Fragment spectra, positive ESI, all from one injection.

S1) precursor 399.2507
55.0547 32 C4H7+
57.0704 72 C4H9+
59.0497 7 C3H7O+
60.0812 11
69.0702 5 C5H9+
71.0859 7 C5H11+
81.0701 8 C6H9+
83.0857 29 C6H11+
85.0285 100 C4H5O2+
95.0856 10 C7H11+
98.9842 13 H4O4P+
101.0961 43 C6H13O+
107.0854 6 C8H11+
109.1013 7 C8H13+
119.0854 4 C9H11+
121.1014 7
125.0001 5 C2H6O4P+
135.1167 5 C10H15+
143.0104 18 C2H8O5P+
147.1169 5 C11H15+
151.0751 9 C9H11O2+
161.1324 5 C12H17+
199.0729 96 C6H16O5P+
200.0763 9
299.1611 34 C12H28O6P+ loss of C6H12O
300.1650 5
341.2676 7
399.2495 11 C18H40O7P+ precursor
Assignment: [M+H]+ of C18H39O7P, probably Tri(butoxyethyl)phosphate, CCCCOCCOP(=O)(OCCOCCCC)OCCOCCCC. RT = 5.3 min.
Candidates for C18H39O7P [M+H]+, with the chance of each: 0.84 Tri(butoxyethyl)phosphate, CCCCOCCOP(=O)(OCCOCCCC)OCCOCCCC; 0.16 none of these

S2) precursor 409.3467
69.0702 20 C5H9+
81.0700 60 C6H9+
93.0699 27 C7H9+
95.0855 100 C7H11+
105.0701 28 C8H9+
107.0855 59 C8H11+
109.1012 85 C8H13+
119.0855 49 C9H11+
121.1012 54
123.0442 24
123.1167 28 C9H15+
133.1010 38 C10H13+
135.1168 48 C10H15+
145.1012 32 C11H13+
147.1167 36 C11H15+
149.1326 47 C11H17+
159.1169 41 C12H15+
161.1325 39 C12H17+
173.1326 32 C13H17+
175.1481 41 C13H19+
177.1638 47 C13H21+
189.1636 33 C14H21+
191.1793 26 C14H23+
201.1636 32 C15H21+
203.1794 26 C15H23+
215.1795 37 C16H23+ loss of C13H22O
391.3306 23
409.3470 66 C29H45O+ precursor
Assignment: Ion formula C29H45O+; adduct and structure open. A better scan would help confirm this. RT = 5.3 min

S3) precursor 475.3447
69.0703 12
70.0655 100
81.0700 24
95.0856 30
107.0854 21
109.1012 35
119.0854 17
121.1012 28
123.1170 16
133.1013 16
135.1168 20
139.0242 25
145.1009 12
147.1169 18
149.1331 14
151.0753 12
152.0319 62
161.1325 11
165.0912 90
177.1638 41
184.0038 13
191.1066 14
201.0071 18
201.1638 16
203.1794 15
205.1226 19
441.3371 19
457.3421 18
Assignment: Fragments with one fitting formula: 161.1325 C12H17+, 149.1331 C11H17+, 147.1169 C11H15+, 145.1009 C11H13+, 135.1168 C10H15+, 133.1013 C10H13+, 123.1170 C9H15+, 119.0854 C9H11+, 109.1012 C8H13+, 107.0854 C8H11+, 95.0856 C7H11+, 81.0700 C6H9+, 70.0655 C4H8N+, 69.0703 C5H9+. No confident formula. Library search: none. RT = 5.3 min

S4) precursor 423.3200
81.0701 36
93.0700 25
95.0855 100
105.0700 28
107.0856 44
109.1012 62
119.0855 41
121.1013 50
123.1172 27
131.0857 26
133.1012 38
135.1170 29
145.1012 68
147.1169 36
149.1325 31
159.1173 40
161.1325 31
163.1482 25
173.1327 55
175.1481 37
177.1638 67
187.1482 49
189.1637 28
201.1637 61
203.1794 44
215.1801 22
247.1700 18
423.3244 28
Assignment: Fragments with one fitting formula: 173.1327 C13H17+, 163.1482 C12H19+, 161.1325 C12H17+, 159.1173 C12H15+, 149.1325 C11H17+, 147.1169 C11H15+, 145.1012 C11H13+, 135.1170 C10H15+, 133.1012 C10H13+, 131.0857 C10H11+, 123.1172 C9H15+, 119.0855 C9H11+, 109.1012 C8H13+, 107.0856 C8H11+, 105.0700 C8H9+, 95.0855 C7H11+, 93.0700 C7H9+, 81.0701 C6H9+. Tentative formulas, best first: C24H43N2O4+, score 0.33. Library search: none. RT = 5.3 min

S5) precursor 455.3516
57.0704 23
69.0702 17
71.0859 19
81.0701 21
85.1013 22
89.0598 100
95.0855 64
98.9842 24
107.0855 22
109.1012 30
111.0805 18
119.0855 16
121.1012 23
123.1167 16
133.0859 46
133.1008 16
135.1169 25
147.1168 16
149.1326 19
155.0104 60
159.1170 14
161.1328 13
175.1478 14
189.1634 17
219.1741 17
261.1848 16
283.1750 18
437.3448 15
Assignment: Fragments with one fitting formula: 161.1328 C12H17+, 159.1170 C12H15+, 149.1326 C11H17+, 147.1168 C11H15+, 135.1169 C10H15+, 133.1008 C10H13+, 123.1167 C9H15+, 119.0855 C9H11+, 109.1012 C8H13+, 107.0855 C8H11+, 95.0855 C7H11+, 89.0598 C4H9O2+, 85.1013 C6H13+, 81.0701 C6H9+, 71.0859 C5H11+, 69.0702 C5H9+, 57.0704 C4H9+. No confident formula. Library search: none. RT = 5.3 min

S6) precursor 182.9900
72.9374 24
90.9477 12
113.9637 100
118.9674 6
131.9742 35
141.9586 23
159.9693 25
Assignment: Likely inorganic or metal-containing ion. RT = 5.3 min

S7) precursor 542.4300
57.0704 22 C4H9+
59.0496 46 C3H7O+
69.0704 6 C5H9+
71.0858 21 C5H11+
73.0652 5 C4H9O+
81.0701 7 C6H9+
85.1012 15 C6H13+
87.0442 5 C4H7O2+
89.0598 100 C4H9O2+
93.0700 5 C7H9+
95.0856 10 C7H11+
97.1013 5 C7H13+
107.0852 4 C8H11+
117.0909 14 C6H13O2+
119.0854 5 C9H11+
121.1011 5
131.0702 19 C6H11O3+
133.0859 51 C6H13O3+
135.1169 5 C10H15+
155.1792 5 C11H23+
177.1123 15 C8H17O4+
233.1901 5 C16H25O+
371.2276 7 C16H35O9+ loss of C11H25N
447.3462 6
Assignment: Tentatively CCCCCCCCCCCOCCOCCOCCOCCOCCOCCOCCOCCO or a related isomer (C27H56O9, [M+NH4]+). Class: Organooxygen compounds. A better scan would help confirm this. RT = 5.3 min.
Candidates for C27H56O9 [M+NH4]+, with the chance of each: 0.34 CCCCCCCCCCCOCCOCCOCCOCCOCCOCCOCCOCCO; 0.66 none of these

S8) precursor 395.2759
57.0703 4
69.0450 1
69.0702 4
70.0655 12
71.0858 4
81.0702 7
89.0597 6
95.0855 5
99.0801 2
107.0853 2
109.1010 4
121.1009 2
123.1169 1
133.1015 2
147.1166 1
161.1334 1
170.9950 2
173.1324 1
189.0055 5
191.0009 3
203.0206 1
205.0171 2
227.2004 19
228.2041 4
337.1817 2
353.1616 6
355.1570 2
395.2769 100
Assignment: Fragments with one fitting formula: 173.1324 C13H17+, 161.1334 C12H17+, 147.1166 C11H15+, 133.1015 C10H13+, 123.1169 C9H15+, 109.1010 C8H13+, 107.0853 C8H11+, 95.0855 C7H11+, 89.0597 C4H9O2+, 81.0702 C6H9+, 71.0858 C5H11+, 70.0655 C4H8N+, 69.0702 C5H9+, 69.0450 C3H5N2+, 57.0703 C4H9+. Tentative formulas, best first: C18H39N2O7+, score 0.13. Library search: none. RT = 5.3 min

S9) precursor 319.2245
67.0546 1 C5H7+
69.0702 3 C5H9+
71.0858 1 C5H11+
79.0542 1 C6H7+
81.0701 3 C6H9+
83.0855 2 C6H11+
91.0544 1 C7H7+
93.0698 1 C7H9+
95.0856 1 C7H11+
97.1007 1 C7H13+
107.0852 1 C8H11+
109.1014 1 C8H13+
113.9635 1
116.9718 1
118.9676 1
119.0855 1 C9H11+
121.1012 1
133.1010 1 C10H13+ loss of C10H18O3
135.1161 1 C10H15+ loss of C10H16O3
139.9879 3
141.9837 1
147.1163 1 C11H15+ loss of C9H16O3
173.1323 1 C13H17+ loss of C7H14O3
175.1486 1 C13H19+ loss of C7H12O3
203.1798 1 C15H23+ loss of C5H8O3
256.1271 1
283.2065 1 C20H27O+ loss of 2 H2O
319.2243 100 C20H31O3+ precursor
Assignment: Ion formula probably C20H31O3+. A better scan would help confirm this. RT = 5.4 min

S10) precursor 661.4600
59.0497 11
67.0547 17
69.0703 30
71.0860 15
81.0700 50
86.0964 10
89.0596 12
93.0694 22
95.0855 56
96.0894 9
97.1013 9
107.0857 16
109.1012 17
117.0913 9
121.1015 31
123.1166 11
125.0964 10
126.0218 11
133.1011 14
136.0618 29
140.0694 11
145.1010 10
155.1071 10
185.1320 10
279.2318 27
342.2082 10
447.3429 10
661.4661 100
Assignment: Fragments with one fitting formula: 155.1071 C9H15O2+, 145.1010 C11H13+, 133.1011 C10H13+, 123.1166 C9H15+, 109.1012 C8H13+, 107.0857 C8H11+, 97.1013 C7H13+, 95.0855 C7H11+, 93.0694 C7H9+, 89.0596 C4H9O2+, 86.0964 C5H12N+, 81.0700 C6H9+, 71.0860 C5H11+, 69.0703 C5H9+, 67.0547 C5H7+, 59.0497 C3H7O+. No confident formula. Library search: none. RT = 5.4 min

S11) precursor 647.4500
57.0339 7 C3H5O+
59.0496 48 C3H7O+
67.0547 19 C5H7+
71.0858 10 C5H11+
81.0701 22 C6H9+
83.0858 6 C6H11+
87.0442 17 C4H7O2+
89.0599 9
95.0856 22 C7H11+
98.9842 29
103.0390 20 C4H7O3+
109.0285 11 C6H5O2+
109.1012 10 C8H13+
117.0910 7 C6H13O2+
119.0852 6 C9H11+
127.0395 6 C6H7O3+
133.1014 6 C10H13+
135.1170 8 C10H15+
147.1166 7 C11H15+
207.0056 16
242.2839 7
281.0421 6
335.2186 19 C18H32NaO4+
351.1613 32
352.1645 8
353.2279 6
629.4362 9 C36H62NaO7+ loss of H2O
647.4512 100 C36H64NaO8+ precursor
Assignment: Ion formula probably C36H64NaO8+. A better scan would help confirm this. RT = 5.4 min

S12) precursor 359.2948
67.0546 15 C5H7+
69.0700 18 C5H9+
81.0699 41 C6H9+
83.0857 18 C6H11+
91.0544 6 C7H7+
93.0700 17 C7H9+
95.0855 43 C7H11+
97.1013 10 C7H13+
107.0855 19 C8H11+
109.1011 33 C8H13+
121.1013 30
123.1168 15 C9H15+
133.1013 10 C10H13+
135.1168 43 C10H15+
147.1169 11 C11H15+
149.1328 41 C11H17+
151.1118 10 C10H15O+
161.1326 10 C12H17+ loss of C12H22O2
163.0756 12 C10H11O2+ loss of C14H28
163.1489 20 C12H19+ loss of C12H20O2
177.1636 15 C13H21+ loss of C11H18O2
193.1220 10 C12H17O2+ loss of C12H22
195.1379 18 C12H19O2+ loss of C12H20
249.1841 11 C16H25O2+ loss of C8H14
263.1993 10 C17H27O2+ loss of C7H12
319.2238 100
341.2854 10 C24H37O+ loss of H2O
359.2952 55 C24H39O2+ precursor
Assignment: [M+H-H2O]+ of C24H40O3; best candidate, uncertain: Lithocholic acid, CC(CCC(=O)O)C1CCC2C3CCC4CC(O)CCC4(C)C3CCC12C. Class: Steroids and steroid derivatives. RT = 5.4 min.
Candidates for C24H40O3 [M+H-H2O]+, with the chance of each: 0.59 Lithocholic acid, CC(CCC(=O)O)C1CCC2C3CCC4CC(O)CCC4(C)C3CCC12C; 0.04 CC(CCC(=O)O)C1CCC2C3CCC4CCCC(O)C4(C)C3CCC12C; 0.03 7alpha-Hydroxy-5beta-cholan-24-oic Acid, CC(CCC(=O)O)C1CCC2C3C(O)CC4CCCCC4(C)C3CCC12C; 0.34 none of these

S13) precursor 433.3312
85.0649 6 C5H9O+
113.0597 6 C6H9O2+
147.1168 7 C11H15+
159.1168 4 C12H15+
161.1325 22 C12H17+
255.2105 36 C19H27+ loss of C8H18O4
256.2138 8
273.2209 100 C19H29O+ loss of C8H16O3
274.2243 22
357.2790 7 C24H37O2+ loss of C3H8O2
415.3208 25 C27H43O3+ loss of H2O
416.3237 9
433.3325 11 C27H45O4+ precursor
Assignment: Tentatively Barbourgenin, CC1C2C(CC3C4CCC5CC(O)CCC5(C)C4CCC32C)OC12CCC(CO)CO2 or a related isomer (C27H44O4, [M+H]+). RT = 5.4 min

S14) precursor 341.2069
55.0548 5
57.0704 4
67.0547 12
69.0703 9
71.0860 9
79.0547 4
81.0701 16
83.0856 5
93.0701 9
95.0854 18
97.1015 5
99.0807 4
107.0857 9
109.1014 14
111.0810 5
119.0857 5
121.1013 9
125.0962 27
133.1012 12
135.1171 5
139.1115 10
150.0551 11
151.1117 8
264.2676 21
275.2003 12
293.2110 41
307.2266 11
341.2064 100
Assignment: Fragments with one fitting formula: 135.1171 C10H15+, 133.1012 C10H13+, 119.0857 C9H11+, 111.0810 C7H11O+, 109.1014 C8H13+, 107.0857 C8H11+, 97.1015 C7H13+, 95.0854 C7H11+, 93.0701 C7H9+, 83.0856 C6H11+, 81.0701 C6H9+, 79.0547 C6H7+, 71.0860 C5H11+, 69.0703 C5H9+, 67.0547 C5H7+, 57.0704 C4H9+, 55.0548 C4H7+. No confident formula. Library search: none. RT = 5.4 min

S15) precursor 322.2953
57.0704 25 C4H9+
67.0545 6 C5H7+
69.0703 4 C5H9+
71.0859 24 C5H11+
81.0702 9 C6H9+
83.0858 4 C6H11+
85.1013 18 C6H13+
89.0598 100
90.0630 4
93.0700 5 C7H9+
95.0855 9 C7H11+
97.1012 5 C7H13+
107.0701 8 C4H11O3+
107.0854 4 C8H11+
121.1011 6
133.0857 17
151.0966 89 C6H15O4+ loss of C11H25N
152.0997 6
305.2713 8
Assignment: Likely 2-[2-(2-undecoxyethoxy)ethoxy]ethanol, CCCCCCCCCCCOCCOCCOCCO or a close isomer (C17H36O4, [M+NH4]+). Class: Organooxygen compounds. RT = 5.4 min.
Candidates for C17H36O4 [M+NH4]+, with the chance of each: 0.71 2-[2-(2-undecoxyethoxy)ethoxy]ethanol, CCCCCCCCCCCOCCOCCOCCO; 0.29 none of these

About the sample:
Source: Mus musculus
MS platform: Q Exactive
Preparation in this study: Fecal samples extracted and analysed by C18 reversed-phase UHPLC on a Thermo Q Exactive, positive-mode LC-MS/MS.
Treatment: sleep disruption
Strain: C57BL/6N
Time: day 4 of sleep disruption
Material: feces
Medium: regular chow diet
Method: C18 RP UHPLC, Q Exactive, positive mode
Latitude and longitude as deposited: 42.06 N, 87.67 W
Project: ONR MouseStudy
MassIVE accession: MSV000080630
